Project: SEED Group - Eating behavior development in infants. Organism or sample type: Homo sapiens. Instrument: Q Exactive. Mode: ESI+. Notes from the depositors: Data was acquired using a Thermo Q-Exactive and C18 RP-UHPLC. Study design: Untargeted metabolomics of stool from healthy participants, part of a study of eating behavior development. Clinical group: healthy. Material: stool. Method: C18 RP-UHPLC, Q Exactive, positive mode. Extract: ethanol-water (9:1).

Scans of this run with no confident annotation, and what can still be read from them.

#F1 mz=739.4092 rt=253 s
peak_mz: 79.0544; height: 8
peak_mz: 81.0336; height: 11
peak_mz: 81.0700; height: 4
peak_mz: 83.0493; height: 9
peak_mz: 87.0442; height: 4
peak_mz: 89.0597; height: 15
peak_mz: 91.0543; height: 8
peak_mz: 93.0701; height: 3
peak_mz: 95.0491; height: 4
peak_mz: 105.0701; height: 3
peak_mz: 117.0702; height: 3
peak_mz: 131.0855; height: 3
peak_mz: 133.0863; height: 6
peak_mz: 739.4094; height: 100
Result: Ion C33H64NaO16+, likely [M+Na]+ of C33H64O16; structure open. Another ion of the same compound would help confirm this. Confidence 0.83.
Peak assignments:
- 739.4094 precursor
- 131.0855 C10H11+
- 117.0702 C9H9+
- 105.0701 C8H9+
- 95.0491 C6H7O+
- 93.0701 C7H9+
- 91.0543 C7H7+
- 89.0597 C4H9O2+
- 87.0442 C4H7O2+
- 83.0493 C5H7O+
- 81.0700 C6H9+
- 81.0336 C5H5O+
- 79.0544 C6H7+

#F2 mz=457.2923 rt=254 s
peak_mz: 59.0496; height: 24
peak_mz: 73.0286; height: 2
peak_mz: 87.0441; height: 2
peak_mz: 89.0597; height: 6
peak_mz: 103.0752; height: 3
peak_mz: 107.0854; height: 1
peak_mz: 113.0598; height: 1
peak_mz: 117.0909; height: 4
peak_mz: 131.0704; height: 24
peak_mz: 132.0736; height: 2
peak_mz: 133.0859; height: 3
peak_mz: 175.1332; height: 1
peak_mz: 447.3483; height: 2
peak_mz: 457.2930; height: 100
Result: Ion formula probably C26H42NaO5+. Another ion of the same compound would help confirm this. Confidence 0.62.
Peak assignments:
- 457.2930 precursor
- 131.0704 C6H11O3+
- 117.0909 C6H13O2+
- 113.0598 C6H9O2+
- 107.0854 C8H11+
- 103.0752 C5H11O2+
- 87.0441 C4H7O2+
- 73.0286 C3H5O2+
- 59.0496 C3H7O+

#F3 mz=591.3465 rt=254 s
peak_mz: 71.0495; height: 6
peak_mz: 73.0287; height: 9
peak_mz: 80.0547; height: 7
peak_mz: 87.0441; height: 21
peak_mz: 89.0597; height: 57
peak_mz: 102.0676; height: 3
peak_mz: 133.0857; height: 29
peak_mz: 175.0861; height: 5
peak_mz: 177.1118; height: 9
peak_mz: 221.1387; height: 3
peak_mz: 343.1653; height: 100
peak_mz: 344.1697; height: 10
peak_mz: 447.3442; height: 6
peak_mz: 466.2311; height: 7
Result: Low-mass fragments fit 89.0597 C4H9O2+, 87.0441 C4H7O2+, 73.0287 C3H5O2+, 71.0495 C4H7O+. Formula: undetermined. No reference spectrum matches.

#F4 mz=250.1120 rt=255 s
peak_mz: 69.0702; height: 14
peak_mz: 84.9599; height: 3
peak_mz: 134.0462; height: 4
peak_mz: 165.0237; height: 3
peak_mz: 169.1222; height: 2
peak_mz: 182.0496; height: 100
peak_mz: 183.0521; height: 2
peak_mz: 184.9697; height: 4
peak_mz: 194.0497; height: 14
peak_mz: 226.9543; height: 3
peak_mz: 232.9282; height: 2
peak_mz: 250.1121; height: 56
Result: [M+H]+ of C11H15N5S; best candidate, uncertain: N-(3-methylbut-2-enyl)-2-methylsulfanyl-7H-purin-6-amine, CSc1nc(NCC=C(C)C)c2[nH]cnc2n1. Confidence 0.61.
Peak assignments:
- 250.1121 precursor
- 194.0497 C7H8N5S+ (loss of C4H8)
- 182.0496 C6H8N5S+ (loss of C5H8)
- 134.0462 C5H4N5+
- 69.0702 C5H9+
Structure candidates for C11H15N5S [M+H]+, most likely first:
- N-(3-methylbut-2-enyl)-2-methylsulfanyl-7H-purin-6-amine, CSc1nc(NCC=C(C)C)c2[nH]cnc2n1 (0.61)
- other (0.39)

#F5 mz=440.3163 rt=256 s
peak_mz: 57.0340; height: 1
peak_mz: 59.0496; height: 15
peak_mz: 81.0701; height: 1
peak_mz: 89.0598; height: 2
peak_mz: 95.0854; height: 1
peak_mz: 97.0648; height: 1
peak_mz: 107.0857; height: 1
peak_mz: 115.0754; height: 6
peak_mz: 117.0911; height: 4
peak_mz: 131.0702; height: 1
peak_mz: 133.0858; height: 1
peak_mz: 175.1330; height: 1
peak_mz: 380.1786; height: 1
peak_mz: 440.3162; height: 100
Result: Ion formula probably C28H42NO3+. Confidence 0.51.
Peak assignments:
- 440.3162 precursor
- 175.1330 C9H19O3+
- 131.0702 C6H11O3+
- 117.0911 C6H13O2+
- 115.0754 C6H11O2+
- 97.0648 C6H9O+
- 95.0854 C7H11+
- 81.0701 C6H9+
- 59.0496 C3H7O+
- 57.0340 C3H5O+

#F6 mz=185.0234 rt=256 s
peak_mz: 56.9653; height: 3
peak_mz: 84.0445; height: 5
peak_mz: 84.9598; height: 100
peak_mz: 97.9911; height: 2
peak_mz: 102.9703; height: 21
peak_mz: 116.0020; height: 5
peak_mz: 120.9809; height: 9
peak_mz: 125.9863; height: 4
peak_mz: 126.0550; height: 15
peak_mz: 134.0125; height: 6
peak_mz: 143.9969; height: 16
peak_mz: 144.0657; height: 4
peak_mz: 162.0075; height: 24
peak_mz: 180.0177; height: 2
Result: Probably not a sample metabolite as such: calcium adduct ion, CaC5H9N2O3+. Confidence 0.93.

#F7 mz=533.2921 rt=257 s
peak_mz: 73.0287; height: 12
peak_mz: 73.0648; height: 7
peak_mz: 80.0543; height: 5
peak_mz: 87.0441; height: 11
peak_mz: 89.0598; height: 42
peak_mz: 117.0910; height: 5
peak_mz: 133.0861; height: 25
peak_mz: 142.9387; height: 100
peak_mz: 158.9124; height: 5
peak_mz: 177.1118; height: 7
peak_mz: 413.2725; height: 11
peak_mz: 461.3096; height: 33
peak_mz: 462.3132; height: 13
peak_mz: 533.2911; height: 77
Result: Ion C24H46NaO11+, likely [M+Na]+ of C24H46O11; structure open. Another ion of the same compound would help confirm this. Confidence 0.71.
Peak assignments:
- 533.2911 precursor
- 177.1118 C8H17O4+
- 117.0910 C6H13O2+
- 89.0598 C4H9O2+
- 87.0441 C4H7O2+
- 73.0648 C4H9O+
- 73.0287 C3H5O2+

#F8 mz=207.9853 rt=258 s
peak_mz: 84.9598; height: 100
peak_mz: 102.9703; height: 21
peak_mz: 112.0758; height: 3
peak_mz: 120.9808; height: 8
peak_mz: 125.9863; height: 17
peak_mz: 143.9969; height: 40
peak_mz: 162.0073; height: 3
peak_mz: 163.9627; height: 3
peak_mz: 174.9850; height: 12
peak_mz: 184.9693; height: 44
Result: Reads as inorganic or metal-containing ion. Confidence 0.80.

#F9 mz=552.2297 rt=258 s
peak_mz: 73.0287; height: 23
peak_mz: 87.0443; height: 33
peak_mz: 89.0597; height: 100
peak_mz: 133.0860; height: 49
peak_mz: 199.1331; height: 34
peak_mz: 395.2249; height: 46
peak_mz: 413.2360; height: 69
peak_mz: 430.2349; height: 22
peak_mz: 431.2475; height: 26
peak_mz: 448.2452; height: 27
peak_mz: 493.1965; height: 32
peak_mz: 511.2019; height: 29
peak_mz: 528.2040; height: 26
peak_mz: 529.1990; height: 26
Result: Low-mass fragments fit 89.0597 C4H9O2+, 87.0443 C4H7O2+, 73.0287 C3H5O2+. Formula: undetermined. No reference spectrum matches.

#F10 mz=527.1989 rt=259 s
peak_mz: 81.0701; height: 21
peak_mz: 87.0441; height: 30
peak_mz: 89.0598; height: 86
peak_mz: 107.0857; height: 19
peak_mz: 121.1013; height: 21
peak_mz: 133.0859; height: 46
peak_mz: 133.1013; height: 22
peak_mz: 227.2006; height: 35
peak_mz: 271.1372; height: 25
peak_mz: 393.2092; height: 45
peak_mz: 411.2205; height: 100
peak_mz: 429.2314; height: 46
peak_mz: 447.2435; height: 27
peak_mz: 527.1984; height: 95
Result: Losses from the precursor: SO3 to 447.2435. Low-mass fragments fit 121.1013 C9H13+, 107.0857 C8H11+, 89.0598 C4H9O2+, 87.0441 C4H7O2+, 81.0701 C6H9+. Formula candidates: C23H35N4O6S2+ 0.35. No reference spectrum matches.

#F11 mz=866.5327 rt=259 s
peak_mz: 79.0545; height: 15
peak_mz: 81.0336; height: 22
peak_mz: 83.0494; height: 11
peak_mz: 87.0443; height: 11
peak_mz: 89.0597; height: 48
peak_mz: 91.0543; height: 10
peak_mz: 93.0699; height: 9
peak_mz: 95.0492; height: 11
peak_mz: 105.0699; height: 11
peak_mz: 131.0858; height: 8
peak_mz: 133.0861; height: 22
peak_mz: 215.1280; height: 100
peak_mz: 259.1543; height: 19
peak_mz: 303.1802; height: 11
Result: Ion C39H80NO19+, likely [M+NH4]+ of C39H76O19; structure open. A better scan would help confirm this. Confidence 0.87.
Peak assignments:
- 303.1802 C15H27O6+
- 259.1543 C13H23O5+
- 215.1280 C11H19O4+
- 131.0858 C10H11+
- 105.0699 C8H9+
- 95.0492 C6H7O+
- 93.0699 C7H9+
- 91.0543 C7H7+
- 89.0597 C4H9O2+
- 87.0443 C4H7O2+
- 83.0494 C5H7O+
- 81.0336 C5H5O+
- 79.0545 C6H7+
Structure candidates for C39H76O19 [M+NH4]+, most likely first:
- O=C(O)CCCCCCCC(=O)OCCOCCOCCOCCOCCOCCOCCOCCOCCOCCOCCOCCOCCOCCOCCO (in silico) (0.17)
- other (0.83)

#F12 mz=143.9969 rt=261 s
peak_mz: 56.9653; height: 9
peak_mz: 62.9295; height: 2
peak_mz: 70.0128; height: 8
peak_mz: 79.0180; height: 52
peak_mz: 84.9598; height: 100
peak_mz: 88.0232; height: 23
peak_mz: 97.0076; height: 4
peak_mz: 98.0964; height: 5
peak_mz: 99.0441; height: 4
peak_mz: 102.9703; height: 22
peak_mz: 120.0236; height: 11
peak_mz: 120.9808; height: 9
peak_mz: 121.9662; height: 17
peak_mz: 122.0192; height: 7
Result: Reads as inorganic or metal-containing ion. A better scan would help confirm this. Confidence 0.78.

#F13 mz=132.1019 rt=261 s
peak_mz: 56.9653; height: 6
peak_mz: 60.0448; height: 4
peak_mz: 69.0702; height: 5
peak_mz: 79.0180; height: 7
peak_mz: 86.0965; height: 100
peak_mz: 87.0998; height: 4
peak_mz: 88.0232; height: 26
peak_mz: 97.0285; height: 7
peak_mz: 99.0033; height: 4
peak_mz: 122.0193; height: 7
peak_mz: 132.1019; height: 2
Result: [M+H]+ of C6H13NO2; a weak lead is Leucine, CC(C)CC(N)C(=O)O or something close to it. Class: Carboxylic acids and derivatives. Confidence 0.50.
Peak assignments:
- 132.1019 precursor
- 86.0965 C5H12N+ (loss of CH2O2)
- 69.0702 C5H9+ (loss of CH5NO2)
Structure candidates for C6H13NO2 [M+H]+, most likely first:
- Leucine, CC(C)CC(N)C(=O)O (0.50)
- Isoleucine, CCC(C)C(N)C(=O)O (0.08)
- Norleucine, CCCCC(N)C(=O)O (0.03)
- other (0.39)

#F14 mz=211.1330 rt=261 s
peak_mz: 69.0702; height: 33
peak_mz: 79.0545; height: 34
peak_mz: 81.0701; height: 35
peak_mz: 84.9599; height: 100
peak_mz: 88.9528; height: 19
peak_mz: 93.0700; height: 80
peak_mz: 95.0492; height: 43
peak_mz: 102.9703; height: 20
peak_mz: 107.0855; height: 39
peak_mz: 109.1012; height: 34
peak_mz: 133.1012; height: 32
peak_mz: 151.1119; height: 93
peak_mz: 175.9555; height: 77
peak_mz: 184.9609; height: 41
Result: Losses from the precursor: C2H4O2 to 151.1119. Low-mass fragments fit 151.1119 C10H15O+, 109.1012 C8H13+, 107.0855 C8H11+, 95.0492 C6H7O+, 93.0700 C7H9+, 81.0701 C6H9+, 79.0545 C6H7+, 69.0702 C5H9+. Formula: undetermined. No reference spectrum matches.

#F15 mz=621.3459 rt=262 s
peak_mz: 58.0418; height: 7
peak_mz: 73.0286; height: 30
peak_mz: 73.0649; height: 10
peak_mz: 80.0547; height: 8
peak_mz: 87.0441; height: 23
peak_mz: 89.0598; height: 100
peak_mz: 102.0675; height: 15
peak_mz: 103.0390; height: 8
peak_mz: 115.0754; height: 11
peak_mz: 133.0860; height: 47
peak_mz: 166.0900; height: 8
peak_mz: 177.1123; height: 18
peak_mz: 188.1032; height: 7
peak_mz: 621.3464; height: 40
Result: Ion formula probably C28H54NaO13+. Another ion of the same compound would help confirm this. Confidence 0.78.
Peak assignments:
- 621.3464 precursor
- 177.1123 C8H17O4+
- 115.0754 C6H11O2+
- 103.0390 C4H7O3+
- 89.0598 C4H9O2+
- 87.0441 C4H7O2+
- 73.0649 C4H9O+
- 73.0286 C3H5O2+

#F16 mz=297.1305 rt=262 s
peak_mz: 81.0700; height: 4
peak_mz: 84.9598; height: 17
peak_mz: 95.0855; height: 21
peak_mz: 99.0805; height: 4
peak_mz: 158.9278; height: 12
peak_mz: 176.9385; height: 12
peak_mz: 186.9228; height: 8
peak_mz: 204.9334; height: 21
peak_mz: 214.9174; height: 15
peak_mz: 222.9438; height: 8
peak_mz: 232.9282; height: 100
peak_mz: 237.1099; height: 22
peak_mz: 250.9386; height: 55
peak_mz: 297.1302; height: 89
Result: Reads as inorganic or metal-containing ion. Confidence 0.80.

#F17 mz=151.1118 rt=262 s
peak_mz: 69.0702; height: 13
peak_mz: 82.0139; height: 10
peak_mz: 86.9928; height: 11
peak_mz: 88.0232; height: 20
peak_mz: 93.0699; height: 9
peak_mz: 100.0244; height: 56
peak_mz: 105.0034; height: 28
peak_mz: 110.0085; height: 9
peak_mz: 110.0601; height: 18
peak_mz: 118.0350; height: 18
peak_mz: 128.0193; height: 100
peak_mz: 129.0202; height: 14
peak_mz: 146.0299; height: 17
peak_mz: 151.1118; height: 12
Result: The ion is C10H15O+. Some main peaks are unassigned, so the spectrum may be mixed.

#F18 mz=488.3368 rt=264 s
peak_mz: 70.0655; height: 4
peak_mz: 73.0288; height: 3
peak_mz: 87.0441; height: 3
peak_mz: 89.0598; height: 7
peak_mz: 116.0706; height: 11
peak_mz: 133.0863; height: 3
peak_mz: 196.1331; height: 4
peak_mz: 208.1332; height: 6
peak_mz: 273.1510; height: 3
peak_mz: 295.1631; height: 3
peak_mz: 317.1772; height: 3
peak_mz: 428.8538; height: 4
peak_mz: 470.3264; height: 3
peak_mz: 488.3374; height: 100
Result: Ion C29H46NO5+, likely [M+H]+ of C29H45NO5; structure open. Confidence 0.84.
Peak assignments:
- 488.3374 precursor
- 470.3264 C29H44NO4+ (loss of H2O)
- 208.1332 C12H18NO2+
- 196.1331 C11H18NO2+
- 116.0706 C5H10NO2+
- 87.0441 C4H7O2+
- 73.0288 C3H5O2+
- 70.0655 C4H8N+
Structure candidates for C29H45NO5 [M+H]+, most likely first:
- 7-oxoprolinolithocholic acid, CC(CCC(=O)N1CCCC1C(=O)O)C1CCC2C3C(=O)CC4CC(O)CCC4(C)C3CCC12C (0.24)
- CC(CCC(=O)O)C1CCC2C3C(=O)CC4CC(N5CCCC5C(=O)O)CCC4(C)C3CCC12C (in silico) (0.04)
- CC(CCC(=O)N1CCCC1C(=O)O)C1CCC2C3CCC4CC(=O)CCC4(C)C3CC(O)C12C (in silico) (0.03)
- other (0.69)

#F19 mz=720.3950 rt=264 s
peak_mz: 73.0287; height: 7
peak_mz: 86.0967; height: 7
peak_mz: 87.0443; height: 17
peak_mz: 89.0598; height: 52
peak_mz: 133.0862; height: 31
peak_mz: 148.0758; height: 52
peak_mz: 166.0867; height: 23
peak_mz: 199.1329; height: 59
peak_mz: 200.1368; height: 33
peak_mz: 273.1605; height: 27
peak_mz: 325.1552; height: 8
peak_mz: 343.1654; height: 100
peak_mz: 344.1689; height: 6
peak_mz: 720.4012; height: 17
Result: Low-mass fragments fit 166.0867 C9H12NO2+, 89.0598 C4H9O2+, 87.0443 C4H7O2+, 86.0967 C5H12N+, 73.0287 C3H5O2+. Formula: undetermined. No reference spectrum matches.

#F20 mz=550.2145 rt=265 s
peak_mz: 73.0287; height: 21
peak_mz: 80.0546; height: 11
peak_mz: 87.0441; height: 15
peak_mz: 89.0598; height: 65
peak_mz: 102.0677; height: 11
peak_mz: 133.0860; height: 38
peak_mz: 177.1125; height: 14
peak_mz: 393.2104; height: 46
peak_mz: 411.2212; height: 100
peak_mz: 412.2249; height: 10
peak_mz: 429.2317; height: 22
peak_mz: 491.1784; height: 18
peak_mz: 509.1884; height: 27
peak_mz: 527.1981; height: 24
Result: Low-mass fragments fit 89.0598 C4H9O2+, 87.0441 C4H7O2+, 73.0287 C3H5O2+. Formula: undetermined. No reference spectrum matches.

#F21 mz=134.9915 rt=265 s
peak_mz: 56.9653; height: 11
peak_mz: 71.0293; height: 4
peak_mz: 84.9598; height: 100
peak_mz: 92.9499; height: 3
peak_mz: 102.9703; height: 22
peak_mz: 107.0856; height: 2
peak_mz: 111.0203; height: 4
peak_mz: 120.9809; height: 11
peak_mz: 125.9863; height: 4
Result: Reads as inorganic or metal-containing ion. A better scan would help confirm this. Confidence 0.78.

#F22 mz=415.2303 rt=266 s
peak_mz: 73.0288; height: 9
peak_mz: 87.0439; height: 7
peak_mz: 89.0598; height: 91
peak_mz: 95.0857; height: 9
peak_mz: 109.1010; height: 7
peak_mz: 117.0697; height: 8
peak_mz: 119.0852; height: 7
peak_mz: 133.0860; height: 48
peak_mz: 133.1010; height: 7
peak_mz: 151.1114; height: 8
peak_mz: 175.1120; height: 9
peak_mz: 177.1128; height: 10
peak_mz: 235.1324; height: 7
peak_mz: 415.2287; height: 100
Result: Low-mass fragments fit 151.1114 C10H15O+, 119.0852 C9H11+, 117.0697 C9H9+, 109.1010 C8H13+, 95.0857 C7H11+, 89.0598 C4H9O2+, 87.0439 C4H7O2+, 73.0288 C3H5O2+. Formula: undetermined. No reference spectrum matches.

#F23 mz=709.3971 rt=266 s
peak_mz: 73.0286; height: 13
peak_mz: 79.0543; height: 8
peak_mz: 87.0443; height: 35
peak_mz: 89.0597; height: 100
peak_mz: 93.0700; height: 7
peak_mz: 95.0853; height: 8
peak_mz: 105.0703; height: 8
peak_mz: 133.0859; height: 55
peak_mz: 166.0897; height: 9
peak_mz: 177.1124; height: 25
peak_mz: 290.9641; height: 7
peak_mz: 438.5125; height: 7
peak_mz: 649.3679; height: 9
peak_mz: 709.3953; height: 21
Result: Ion C32H62NaO15+, likely [M+Na]+ of C32H62O15; structure open. A better scan would help confirm this. Confidence 0.72.
Peak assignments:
- 709.3953 precursor
- 177.1124 C8H17O4+
- 105.0703 C8H9+
- 95.0853 C7H11+
- 93.0700 C7H9+
- 89.0597 C4H9O2+
- 87.0443 C4H7O2+
- 79.0543 C6H7+
- 73.0286 C3H5O2+
Structure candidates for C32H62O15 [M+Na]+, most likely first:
- CCCCCCCC(=O)OCCOCCOCCOCCOCCOCCOCCOCCOCCOCCOCCOCC(=O)O (0.15)
- CCCCC(CC)C(=O)OCCOCCOCCOCCOCCOCCOCCOCCOCCOCCOCCOCC(=O)O (0.11)
- other (0.74)

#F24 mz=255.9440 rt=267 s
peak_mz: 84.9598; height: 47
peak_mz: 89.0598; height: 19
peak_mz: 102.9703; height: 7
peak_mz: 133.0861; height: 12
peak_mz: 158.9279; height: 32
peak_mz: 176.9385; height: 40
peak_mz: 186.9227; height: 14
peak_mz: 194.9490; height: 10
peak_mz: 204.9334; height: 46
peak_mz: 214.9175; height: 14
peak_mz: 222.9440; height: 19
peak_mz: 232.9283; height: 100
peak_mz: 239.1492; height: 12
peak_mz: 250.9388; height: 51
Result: Reads as inorganic or metal-containing ion. Confidence 0.80.

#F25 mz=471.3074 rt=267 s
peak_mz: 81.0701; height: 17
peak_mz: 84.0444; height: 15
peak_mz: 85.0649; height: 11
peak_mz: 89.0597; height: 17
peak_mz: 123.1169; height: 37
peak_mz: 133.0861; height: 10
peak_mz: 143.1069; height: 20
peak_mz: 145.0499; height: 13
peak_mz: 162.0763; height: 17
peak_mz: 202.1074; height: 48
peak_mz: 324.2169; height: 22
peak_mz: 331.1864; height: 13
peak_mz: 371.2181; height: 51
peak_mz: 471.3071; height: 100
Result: Ion formula probably C24H43N2O7+. A better scan would help confirm this. Confidence 0.72.
Peak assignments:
- 471.3071 precursor
- 371.2181 C18H31N2O6+
- 331.1864 C15H27N2O6+
- 324.2169 C18H30NO4+
- 202.1074 C9H16NO4+
- 162.0763 C6H12NO4+
- 145.0499 C6H9O4+
- 143.1069 C8H15O2+
- 123.1169 C9H15+
- 85.0649 C5H9O+
- 84.0444 C4H6NO+
- 81.0701 C6H9+

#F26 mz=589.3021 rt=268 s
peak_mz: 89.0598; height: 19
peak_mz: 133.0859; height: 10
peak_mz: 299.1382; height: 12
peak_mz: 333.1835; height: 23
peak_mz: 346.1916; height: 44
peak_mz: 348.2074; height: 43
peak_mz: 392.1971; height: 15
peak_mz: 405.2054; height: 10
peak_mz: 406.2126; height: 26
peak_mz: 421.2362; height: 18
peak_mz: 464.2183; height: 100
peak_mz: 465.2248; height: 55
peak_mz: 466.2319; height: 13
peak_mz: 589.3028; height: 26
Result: Ion C33H41N4O6+, likely [M+H]+ of C33H40N4O6; structure open. Confidence 0.75.
Peak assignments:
- 589.3028 precursor
- 466.2319 C26H32N3O5+
- 465.2248 C26H31N3O5+•
- 464.2183 C26H30N3O5+
- 406.2126 C24H28N3O3+
- 405.2054 C26H29O4+
- 392.1971 C23H26N3O3+
- 348.2074 C22H26N3O+
- 346.1916 C22H24N3O+
- 333.1835 C21H23N3O+•
- 299.1382 C17H19N2O3+
Structure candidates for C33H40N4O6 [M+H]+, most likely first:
- CC=C1C(=CC2=NC(=Cc3[nH]c(CC4NC(=O)C(CC)=C4C)c(C)c3CCC(=O)O)C(CCC(=O)O)=C2C)NC(=O)C1C (in silico) (0.10)
- other (0.90)

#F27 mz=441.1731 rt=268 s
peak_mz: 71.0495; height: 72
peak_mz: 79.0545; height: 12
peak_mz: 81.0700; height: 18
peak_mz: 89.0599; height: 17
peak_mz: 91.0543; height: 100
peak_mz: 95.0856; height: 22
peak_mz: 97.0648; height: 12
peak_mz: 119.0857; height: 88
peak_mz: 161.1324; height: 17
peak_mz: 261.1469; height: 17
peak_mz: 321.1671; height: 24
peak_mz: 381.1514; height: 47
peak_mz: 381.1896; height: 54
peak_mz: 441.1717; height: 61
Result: Losses from the precursor: C2H4O2 to 381.1514. Low-mass fragments fit 161.1324 C12H17+, 119.0857 C9H11+, 97.0648 C6H9O+, 95.0856 C7H11+, 91.0543 C7H7+, 89.0599 C4H9O2+, 81.0700 C6H9+, 79.0545 C6H7+, 71.0495 C4H7O+. Formula candidates: C19H30NaO10+ 0.49; C25H29O5S+ 0.21. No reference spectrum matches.

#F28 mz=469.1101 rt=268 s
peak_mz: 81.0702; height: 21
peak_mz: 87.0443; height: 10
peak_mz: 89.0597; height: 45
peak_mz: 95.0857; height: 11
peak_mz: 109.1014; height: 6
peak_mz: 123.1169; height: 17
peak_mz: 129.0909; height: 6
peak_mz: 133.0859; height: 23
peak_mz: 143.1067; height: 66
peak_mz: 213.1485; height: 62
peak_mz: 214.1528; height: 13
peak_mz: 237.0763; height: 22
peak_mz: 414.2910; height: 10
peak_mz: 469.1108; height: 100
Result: Low-mass fragments fit 143.1067 C8H15O2+, 129.0909 C7H13O2+, 123.1169 C9H15+, 109.1014 C8H13+, 95.0857 C7H11+, 89.0597 C4H9O2+, 87.0443 C4H7O2+, 81.0702 C6H9+. Formula candidates: C22H22NaO10+ 0.23; C19H26KO11+ 0.11. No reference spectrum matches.

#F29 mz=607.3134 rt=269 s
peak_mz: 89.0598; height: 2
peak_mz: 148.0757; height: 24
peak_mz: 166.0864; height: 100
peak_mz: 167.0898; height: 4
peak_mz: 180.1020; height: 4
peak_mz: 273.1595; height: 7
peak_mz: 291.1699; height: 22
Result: Ion formula probably C33H43N4O7+. Class: Tetrapyrroles and derivatives. Confidence 0.88.
Peak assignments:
- 291.1699 C16H23N2O3+
- 273.1595 C16H21N2O2+
- 180.1020 C10H14NO2+
- 166.0864 C9H12NO2+
- 148.0757 C9H10NO+
